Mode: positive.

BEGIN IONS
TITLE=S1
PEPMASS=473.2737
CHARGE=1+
113.0233 100 C5H5O3+
231.0136 28 C8H7O8+
203.0185 26 C7H7O7+
57.0704 25 C4H9+
169.0858 24 C9H13O3+
159.0287 17 C6H7O5+
315.1437 15 C15H23O7+ (loss of C9H18O2)
69.0338 13 C4H5O+
185.0083 11 C7H5O6+
259.0802 8 C11H15O7+
END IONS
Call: Likely formula C24H40O9 ([M+H]+, ion C24H41O9+). Likely class: Carboxylic acids and derivatives. Estimated probability 0.82. Observed at 7.9 min.
Possible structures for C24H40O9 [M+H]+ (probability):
- tetrabutyl oxolane-2,3,4,5-tetracarboxylate, CCCCOC(=O)C1OC(C(=O)OCCCC)C(C(=O)OCCCC)C1C(=O)OCCCC 0.15
- tetrakis(2-methylpropyl) oxolane-2,3,4,5-tetracarboxylate, CC(C)COC(=O)C1OC(C(=O)OCC(C)C)C(C(=O)OCC(C)C)C1C(=O)OCC(C)C 0.13
- other 0.72

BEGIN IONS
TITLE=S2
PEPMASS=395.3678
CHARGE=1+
395.3672 100 C29H47+ precursor
159.1168 54 C12H15+
145.1011 39 C11H13+
81.0700 39 C6H9+
147.1167 32 C11H15+
95.0856 29 C7H11+
133.1010 26 C10H13+
69.0701 18 C5H9+
109.1011 18 C8H13+
71.0857 16 C5H11+
END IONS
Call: Likely formula C29H50O2 ([M+H-2H2O]+, ion C29H47+). Likely class: Steroids and steroid derivatives. Estimated probability 0.86. Observed at 8.0 min.

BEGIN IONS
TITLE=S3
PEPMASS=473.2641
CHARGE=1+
473.2640 100 C22H43NaO7P+ precursor
259.0340 15 C8H13NaO6P+
179.0680 12 C8H12NaO3+
315.0967 11 C12H21NaO6P+ (loss of C10H22O)
417.2023 11 C18H35NaO7P+ (loss of C4H8)
113.0231 8 C5H5O3+
343.1280 7 C14H25NaO6P+ (loss of C8H18O)
389.1712 7 C16H31NaO7P+ (loss of C6H12)
207.0987 5 C10H16NaO3+
371.1975 5 C19H32O5P+ (loss of C3H11NaO2)
END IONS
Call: Likely formula C22H43O7P ([M+Na]+, ion C22H43NaO7P+). Estimated probability 0.77. Observed at 7.9 min.

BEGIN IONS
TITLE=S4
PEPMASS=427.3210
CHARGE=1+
381.3134 100
409.3515 66
95.0855 65 C7H11+
340.2753 53 C24H36O+•
81.0702 41 C6H9+
185.1320 40 C14H17+
109.1010 40 C8H13+
71.0858 35 C5H11+
57.0702 34 C4H9+
69.0702 33 C5H9+
END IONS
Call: Tentative composition C28H43O3+. Estimated probability 0.83. Observed at 7.9 min.

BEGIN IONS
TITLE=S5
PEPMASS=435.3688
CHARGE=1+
89.0597 100
133.0859 45
71.0858 28 C5H11+
57.0704 25 C4H9+
85.1013 17 C6H13+
239.1496 5 C10H23O6+ (loss of C14H28)
177.1129 5
73.0651 5 C4H9O+
END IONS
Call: Tentatively CCCCCCCCCCCCCCOCCOCCOCCOCCOCCO or a related isomer (C24H50O6, [M+H]+). Estimated probability 0.54. Observed at 7.9 min.
Possible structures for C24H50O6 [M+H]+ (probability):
- CCCCCCCCCCCCCCOCCOCCOCCOCCOCCO 0.54
- other 0.46

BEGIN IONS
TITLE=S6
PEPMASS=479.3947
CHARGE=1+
89.0597 100
133.0858 36
71.0858 30 C5H11+
57.0703 29 C4H9+
85.1013 19 C6H13+
87.0442 7 C4H7O2+
73.0651 7 C4H9O+
177.1117 6
83.0856 5 C6H11+
97.1010 4 C7H13+
END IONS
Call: Tentatively 3,6,9,12,15,18-Hexaoxadotriacontan-1-ol, CCCCCCCCCCCCCCOCCOCCOCCOCCOCCOCCO or a related isomer (C26H54O7, [M+H]+). Estimated probability 0.67. Observed at 7.9 min.
Possible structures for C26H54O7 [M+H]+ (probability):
- 3,6,9,12,15,18-Hexaoxadotriacontan-1-ol, CCCCCCCCCCCCCCOCCOCCOCCOCCOCCOCCO 0.67
- other 0.33

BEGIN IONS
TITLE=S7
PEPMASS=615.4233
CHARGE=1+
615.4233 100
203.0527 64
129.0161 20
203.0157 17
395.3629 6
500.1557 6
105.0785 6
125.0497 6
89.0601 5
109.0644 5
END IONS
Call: Tentative composition C37H59O7+. A better scan would help confirm this. Some main peaks are unassigned, so the spectrum may be mixed. Observed at 8.0 min.

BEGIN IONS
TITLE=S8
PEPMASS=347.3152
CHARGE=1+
89.0597 100
71.0858 28 C5H11+
57.0704 26 C4H9+
151.0965 25 C6H15O4+ (loss of C14H28)
85.1013 18 C6H13+
133.0859 16
107.0702 5 C4H11O3+
END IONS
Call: [M+H]+ of C20H42O4; probably 2-[2-(2-tetradecoxyethoxy)ethoxy]ethanol, CCCCCCCCCCCCCCOCCOCCOCCO or a near isomer. Likely class: Organooxygen compounds. Estimated probability 0.71. Observed at 8.0 min.
Possible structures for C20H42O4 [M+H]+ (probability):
- 2-[2-(2-tetradecoxyethoxy)ethoxy]ethanol, CCCCCCCCCCCCCCOCCOCCOCCO 0.71
- other 0.29

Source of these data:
MS platform: Q Exactive
Sample: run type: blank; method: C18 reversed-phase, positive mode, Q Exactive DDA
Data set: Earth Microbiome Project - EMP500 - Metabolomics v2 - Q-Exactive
